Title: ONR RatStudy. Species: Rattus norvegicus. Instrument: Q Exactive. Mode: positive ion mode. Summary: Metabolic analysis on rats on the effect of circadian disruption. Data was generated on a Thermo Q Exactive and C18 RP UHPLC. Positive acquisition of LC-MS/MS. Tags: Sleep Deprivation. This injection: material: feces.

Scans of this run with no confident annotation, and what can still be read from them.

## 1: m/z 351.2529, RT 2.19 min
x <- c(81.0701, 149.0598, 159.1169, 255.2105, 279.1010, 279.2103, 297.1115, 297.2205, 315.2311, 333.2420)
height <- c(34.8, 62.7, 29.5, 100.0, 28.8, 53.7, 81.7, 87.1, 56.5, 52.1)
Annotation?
Precursor loses H2O to 333.2420, 2 H2O to 315.2311, 3 H2O to 297.2205. Fragments with one fitting formula: 159.1169 C12H15+, 81.0701 C6H9+.

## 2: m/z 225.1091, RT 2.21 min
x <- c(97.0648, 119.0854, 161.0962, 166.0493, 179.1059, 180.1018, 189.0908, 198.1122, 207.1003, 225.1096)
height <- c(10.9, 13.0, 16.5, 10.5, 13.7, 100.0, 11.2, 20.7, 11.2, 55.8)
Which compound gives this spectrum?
Ion formula C10H18NaO4+; adduct and structure open. This ion alone may not settle the call. Some main peaks are unassigned, so the spectrum may be mixed.

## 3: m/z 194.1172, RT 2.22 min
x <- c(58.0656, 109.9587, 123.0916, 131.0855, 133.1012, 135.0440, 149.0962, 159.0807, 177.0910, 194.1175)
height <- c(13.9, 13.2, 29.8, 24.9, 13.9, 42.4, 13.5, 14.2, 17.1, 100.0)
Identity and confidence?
C11H16NO2+; most likely C11H15NO2 as [M+H]+. No structure assigned.
Annotated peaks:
- 194.1175: C11H16NO2+ precursor
- 177.0910: C11H13O2+ loss of NH3
- 159.0807: C11H11O+ loss of H2O + NH3
- 149.0962: C10H13O+ loss of CH3NO
- 135.0440: C8H7O2+ loss of C3H9N
- 133.1012: C10H13+ loss of CH3NO2
- 131.0855: C10H11+ loss of CH5NO2
- 58.0656: C3H8N+
Structure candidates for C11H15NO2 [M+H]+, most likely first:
- 1,3-Benzodioxolylbutanamine, CCC(N)Cc1ccc2c(c1)OCO2: 0.06
- 3,4-Methylenedioxy-N-methylamphetamine (MDMA), CNC(C)Cc1ccc2c(c1)OCO2: 0.04
- something else: 0.90

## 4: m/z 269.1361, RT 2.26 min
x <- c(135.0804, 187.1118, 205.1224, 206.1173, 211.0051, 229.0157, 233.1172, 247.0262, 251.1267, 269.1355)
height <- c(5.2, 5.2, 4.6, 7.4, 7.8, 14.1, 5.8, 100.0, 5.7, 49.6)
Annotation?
Ion formula probably C14H21O5+. A better scan would help confirm this. Some main peaks are unassigned, so the spectrum may be mixed.

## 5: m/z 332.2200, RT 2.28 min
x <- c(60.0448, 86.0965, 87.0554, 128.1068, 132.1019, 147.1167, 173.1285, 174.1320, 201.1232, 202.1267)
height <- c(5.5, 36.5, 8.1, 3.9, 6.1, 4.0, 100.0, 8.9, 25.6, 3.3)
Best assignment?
[M+H]+ of C15H29N3O5; a weak lead is Ser-Ile-Leu, CCC(C)C(NC(=O)C(N)CO)C(=O)NC(CC(C)C)C(=O)O or something close to it. Class: Carboxylic acids and derivatives.
Annotated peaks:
- 201.1232: C9H17N2O3+
- 173.1285: C8H17N2O2+
- 132.1019: C6H14NO2+
- 87.0554: C3H7N2O+
- 86.0965: C5H12N+
- 60.0448: C2H6NO+

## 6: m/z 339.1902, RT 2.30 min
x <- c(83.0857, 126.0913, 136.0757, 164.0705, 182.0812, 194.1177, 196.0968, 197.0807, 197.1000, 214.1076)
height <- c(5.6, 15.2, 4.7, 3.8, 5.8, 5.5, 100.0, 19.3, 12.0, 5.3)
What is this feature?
Ion formula probably C17H27N2O5+. A better scan would help confirm this.
Annotated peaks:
- 214.1076: C10H16NO4+
- 197.0807: C10H13O4+
- 196.0968: C10H14NO3+
- 194.1177: C11H16NO2+
- 182.0812: C9H12NO3+
- 136.0757: C8H10NO+
- 126.0913: C7H12NO+
- 83.0857: C6H11+

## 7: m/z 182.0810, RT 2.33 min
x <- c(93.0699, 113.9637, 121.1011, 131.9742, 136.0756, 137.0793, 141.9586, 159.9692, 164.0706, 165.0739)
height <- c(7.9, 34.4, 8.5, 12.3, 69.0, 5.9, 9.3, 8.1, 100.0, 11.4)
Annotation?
C9H12NO3+; most likely C9H11NO3 as [M+H]+. No structure assigned.
Annotated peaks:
- 164.0706: C9H10NO2+ loss of H2O
- 136.0756: C8H10NO+ loss of CH2O2
- 93.0699: C7H9+ loss of C2H3NO3

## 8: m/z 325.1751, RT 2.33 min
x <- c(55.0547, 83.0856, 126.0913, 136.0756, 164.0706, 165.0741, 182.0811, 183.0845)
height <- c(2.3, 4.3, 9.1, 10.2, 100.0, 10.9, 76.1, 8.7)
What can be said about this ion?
Ion formula probably C16H25N2O5+. This spectrum alone may not be enough to confirm it.
Annotated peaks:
- 182.0811: C9H12NO3+
- 164.0706: C9H10NO2+
- 136.0756: C8H10NO+
- 126.0913: C7H12NO+
- 83.0856: C6H11+

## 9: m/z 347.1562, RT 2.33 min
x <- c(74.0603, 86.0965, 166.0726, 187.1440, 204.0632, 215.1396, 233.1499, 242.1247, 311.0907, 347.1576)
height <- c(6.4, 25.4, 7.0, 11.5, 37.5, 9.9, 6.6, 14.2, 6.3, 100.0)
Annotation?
Fragments with one fitting formula: 86.0965 C5H12N+, 74.0603 C3H8NO+. Possible markers: 86.0965 (leucine or isoleucine immonium).

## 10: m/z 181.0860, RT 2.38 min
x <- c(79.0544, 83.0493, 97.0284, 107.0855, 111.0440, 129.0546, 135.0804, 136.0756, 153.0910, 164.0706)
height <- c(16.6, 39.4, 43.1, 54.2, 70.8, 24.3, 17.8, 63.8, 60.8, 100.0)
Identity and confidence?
Ion formula probably C10H13O3+.
Annotated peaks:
- 153.0910: C9H13O2+ loss of CO
- 135.0804: C9H11O+ loss of CH2O2
- 129.0546: C6H9O3+ loss of C4H4
- 111.0440: C6H7O2+ loss of C4H6O
- 107.0855: C8H11+ loss of C2H2O3
- 97.0284: C5H5O2+ loss of C5H8O
- 83.0493: C5H7O+ loss of C5H6O2
- 79.0544: C6H7+

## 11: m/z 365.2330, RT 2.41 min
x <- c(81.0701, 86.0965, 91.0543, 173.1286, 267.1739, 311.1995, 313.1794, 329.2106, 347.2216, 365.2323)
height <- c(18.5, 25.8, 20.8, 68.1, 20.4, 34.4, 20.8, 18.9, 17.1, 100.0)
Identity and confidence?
Precursor loses H2O to 347.2216, 2 H2O to 329.2106. Fragments with one fitting formula: 91.0543 C7H7+, 86.0965 C5H12N+, 81.0701 C6H9+. Possible markers: 91.0543 (benzyl or tropylium), 86.0965 (leucine or isoleucine immonium).

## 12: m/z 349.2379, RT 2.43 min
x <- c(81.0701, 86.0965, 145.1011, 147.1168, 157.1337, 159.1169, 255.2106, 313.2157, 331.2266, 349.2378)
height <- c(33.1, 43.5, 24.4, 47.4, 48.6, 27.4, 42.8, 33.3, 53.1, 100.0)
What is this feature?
Precursor loses H2O to 331.2266, 2 H2O to 313.2157. Fragments with one fitting formula: 159.1169 C12H15+, 147.1168 C11H15+, 145.1011 C11H13+, 86.0965 C5H12N+, 81.0701 C6H9+. Possible markers: 86.0965 (leucine or isoleucine immonium).

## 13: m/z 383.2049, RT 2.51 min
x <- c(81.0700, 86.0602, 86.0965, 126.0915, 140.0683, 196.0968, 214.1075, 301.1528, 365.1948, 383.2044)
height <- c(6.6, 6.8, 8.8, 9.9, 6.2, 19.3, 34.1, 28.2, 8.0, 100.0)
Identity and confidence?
Precursor loses H2O to 365.1948. Fragments with one fitting formula: 86.0965 C5H12N+, 86.0602 C4H8NO+, 81.0700 C6H9+. Possible markers: 86.0965 (leucine or isoleucine immonium).

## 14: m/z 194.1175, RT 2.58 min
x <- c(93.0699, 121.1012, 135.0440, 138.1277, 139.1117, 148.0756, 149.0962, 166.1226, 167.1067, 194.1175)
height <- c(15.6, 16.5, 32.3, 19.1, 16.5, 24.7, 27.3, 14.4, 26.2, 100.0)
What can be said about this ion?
C11H16NO2+; most likely C11H15NO2 as [M+H]+. No structure assigned.
Annotated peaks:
- 194.1175: C11H16NO2+ precursor
- 167.1067: C10H15O2+ loss of HCN
- 166.1226: C10H16NO+ loss of CO
- 149.0962: C10H13O+ loss of CH3NO
- 148.0756: C9H10NO+ loss of C2H6O
- 139.1117: C9H15O+ loss of C2HNO
- 138.1277: C9H16N+ loss of C2O2
- 135.0440: C8H7O2+ loss of C3H9N
- 93.0699: C7H9+

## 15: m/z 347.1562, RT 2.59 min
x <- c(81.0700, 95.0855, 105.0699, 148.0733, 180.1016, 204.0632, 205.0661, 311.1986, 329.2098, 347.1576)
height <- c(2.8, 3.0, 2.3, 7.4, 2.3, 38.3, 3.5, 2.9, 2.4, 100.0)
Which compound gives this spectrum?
Fragments with one fitting formula: 105.0699 C8H9+, 95.0855 C7H11+, 81.0700 C6H9+.

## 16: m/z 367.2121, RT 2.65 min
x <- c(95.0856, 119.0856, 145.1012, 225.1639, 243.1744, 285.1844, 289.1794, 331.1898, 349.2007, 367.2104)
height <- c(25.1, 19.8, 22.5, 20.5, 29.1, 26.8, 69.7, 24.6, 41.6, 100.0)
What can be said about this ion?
Tentative formulas, best first: C21H27N4O2+ (score 0.36, explains 100%). Precursor loses H2O to 349.2007, 2 H2O to 331.1898. Fragments with one fitting formula: 145.1012 C11H13+, 119.0856 C9H11+, 95.0856 C7H11+.

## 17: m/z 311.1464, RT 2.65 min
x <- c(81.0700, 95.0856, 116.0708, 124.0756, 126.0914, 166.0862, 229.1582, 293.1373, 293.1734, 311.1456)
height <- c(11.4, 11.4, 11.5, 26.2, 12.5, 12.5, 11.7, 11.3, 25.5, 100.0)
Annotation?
Precursor loses H2O to 293.1373. Fragments with one fitting formula: 116.0708 C5H10NO2+, 95.0856 C7H11+, 81.0700 C6H9+.

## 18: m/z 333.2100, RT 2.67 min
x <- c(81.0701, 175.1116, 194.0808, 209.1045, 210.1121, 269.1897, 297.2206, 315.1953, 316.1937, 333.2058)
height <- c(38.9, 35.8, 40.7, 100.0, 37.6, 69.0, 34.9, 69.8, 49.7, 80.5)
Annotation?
Fragments with one fitting formula: 81.0701 C6H9+.

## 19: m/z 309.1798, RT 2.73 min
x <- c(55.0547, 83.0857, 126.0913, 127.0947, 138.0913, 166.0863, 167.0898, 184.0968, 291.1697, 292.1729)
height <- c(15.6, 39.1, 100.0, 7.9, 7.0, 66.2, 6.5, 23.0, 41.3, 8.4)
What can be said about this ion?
Ion formula probably C19H26NaO2+. This ion alone may not settle the call. Some main peaks are unassigned, so the spectrum may be mixed.

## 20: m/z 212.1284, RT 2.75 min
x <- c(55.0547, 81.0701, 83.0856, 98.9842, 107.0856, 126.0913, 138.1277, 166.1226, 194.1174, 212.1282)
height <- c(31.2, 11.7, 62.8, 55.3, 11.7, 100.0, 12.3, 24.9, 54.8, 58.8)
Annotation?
C11H18NO3+; most likely C11H17NO3 as [M+H]+. No structure assigned.
Annotated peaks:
- 212.1282: C11H18NO3+ precursor
- 194.1174: C11H16NO2+ loss of H2O
- 166.1226: C10H16NO+ loss of CH2O2
- 138.1277: C9H16N+ loss of C2H2O3
- 126.0913: C7H12NO+ loss of C4H6O2
- 107.0856: C8H11+
- 83.0856: C6H11+
- 81.0701: C6H9+
- 55.0547: C4H7+

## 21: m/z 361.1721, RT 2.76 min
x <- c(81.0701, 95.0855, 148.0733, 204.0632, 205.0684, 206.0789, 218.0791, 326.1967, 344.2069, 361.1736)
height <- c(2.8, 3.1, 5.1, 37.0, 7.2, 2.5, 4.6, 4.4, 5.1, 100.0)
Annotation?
Fragments with one fitting formula: 95.0855 C7H11+, 81.0701 C6H9+.

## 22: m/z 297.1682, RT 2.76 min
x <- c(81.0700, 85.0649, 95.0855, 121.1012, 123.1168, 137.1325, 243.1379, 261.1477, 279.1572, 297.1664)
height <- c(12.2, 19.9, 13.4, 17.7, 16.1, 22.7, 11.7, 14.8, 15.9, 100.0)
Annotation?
Precursor loses H2O to 279.1572, 2 H2O to 261.1477, 3 H2O to 243.1379. Fragments with one fitting formula: 137.1325 C10H17+, 123.1168 C9H15+, 95.0855 C7H11+, 81.0700 C6H9+.

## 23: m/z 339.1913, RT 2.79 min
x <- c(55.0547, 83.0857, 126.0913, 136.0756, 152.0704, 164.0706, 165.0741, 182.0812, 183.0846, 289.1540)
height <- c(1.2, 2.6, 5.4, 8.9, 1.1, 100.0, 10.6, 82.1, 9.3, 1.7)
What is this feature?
Ion formula probably C20H28NaO3+. This ion alone may not settle the call. Some main peaks are unassigned, so the spectrum may be mixed.

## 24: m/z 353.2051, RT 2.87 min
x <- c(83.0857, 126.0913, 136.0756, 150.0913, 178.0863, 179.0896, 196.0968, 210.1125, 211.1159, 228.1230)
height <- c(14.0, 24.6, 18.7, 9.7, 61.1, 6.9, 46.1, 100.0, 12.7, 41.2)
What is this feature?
Tentative formulas, best first: C18H29N2O5+ (score 0.10, explains 79%). Fragments with one fitting formula: 83.0857 C6H11+.

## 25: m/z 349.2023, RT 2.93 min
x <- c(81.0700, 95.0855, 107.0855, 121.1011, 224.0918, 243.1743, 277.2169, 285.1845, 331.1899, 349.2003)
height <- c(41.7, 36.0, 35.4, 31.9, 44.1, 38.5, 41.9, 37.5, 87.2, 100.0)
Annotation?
C20H29O5+; most likely C20H28O5 as [M+H]+. No structure assigned.
Annotated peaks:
- 349.2003: C20H29O5+ precursor
- 331.1899: C20H27O4+ loss of H2O
- 285.1845: C19H25O2+ loss of CH2O2 + H2O
- 277.2169: C18H29O2+ loss of C2O3
- 243.1743: C17H23O+
- 107.0855: C8H11+
- 95.0855: C7H11+
- 81.0700: C6H9+

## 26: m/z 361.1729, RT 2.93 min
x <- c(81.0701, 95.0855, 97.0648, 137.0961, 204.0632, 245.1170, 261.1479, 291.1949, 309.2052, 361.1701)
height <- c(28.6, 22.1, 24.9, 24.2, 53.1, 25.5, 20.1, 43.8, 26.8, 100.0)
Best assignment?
Fragments with one fitting formula: 95.0855 C7H11+, 81.0701 C6H9+.

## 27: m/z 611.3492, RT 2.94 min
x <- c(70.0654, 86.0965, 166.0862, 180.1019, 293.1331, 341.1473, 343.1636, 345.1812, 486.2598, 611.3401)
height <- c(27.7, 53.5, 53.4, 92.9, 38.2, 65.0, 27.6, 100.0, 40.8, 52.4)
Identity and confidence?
Fragments with one fitting formula: 86.0965 C5H12N+, 70.0654 C4H8N+. Possible markers: 86.0965 (leucine or isoleucine immonium), 70.0654 (proline immonium).

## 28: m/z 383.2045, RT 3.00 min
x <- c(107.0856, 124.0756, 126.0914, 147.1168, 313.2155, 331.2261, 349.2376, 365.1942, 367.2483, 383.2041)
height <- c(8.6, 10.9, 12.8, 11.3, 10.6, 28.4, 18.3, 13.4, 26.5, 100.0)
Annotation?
Ion formula probably C20H31O7+. This spectrum alone may not be enough to confirm it.
Annotated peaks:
- 383.2041: C20H31O7+ precursor
- 365.1942: C20H29O6+ loss of H2O
- 147.1168: C11H15+
- 107.0856: C8H11+

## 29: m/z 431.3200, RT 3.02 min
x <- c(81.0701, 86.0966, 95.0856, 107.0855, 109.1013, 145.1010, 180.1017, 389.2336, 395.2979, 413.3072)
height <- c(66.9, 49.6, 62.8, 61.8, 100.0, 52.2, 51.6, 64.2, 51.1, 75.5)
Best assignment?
Precursor loses 2 H2O to 395.2979. Fragments with one fitting formula: 145.1010 C11H13+, 109.1013 C8H13+, 107.0855 C8H11+, 95.0856 C7H11+, 86.0966 C5H12N+, 81.0701 C6H9+. Possible markers: 86.0966 (leucine or isoleucine immonium).

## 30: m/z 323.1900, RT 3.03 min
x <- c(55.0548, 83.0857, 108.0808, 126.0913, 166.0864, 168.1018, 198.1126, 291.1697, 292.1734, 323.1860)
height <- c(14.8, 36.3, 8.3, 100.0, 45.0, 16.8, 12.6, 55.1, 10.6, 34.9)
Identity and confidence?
Fragments with one fitting formula: 108.0808 C7H10N+, 83.0857 C6H11+, 55.0548 C4H7+.
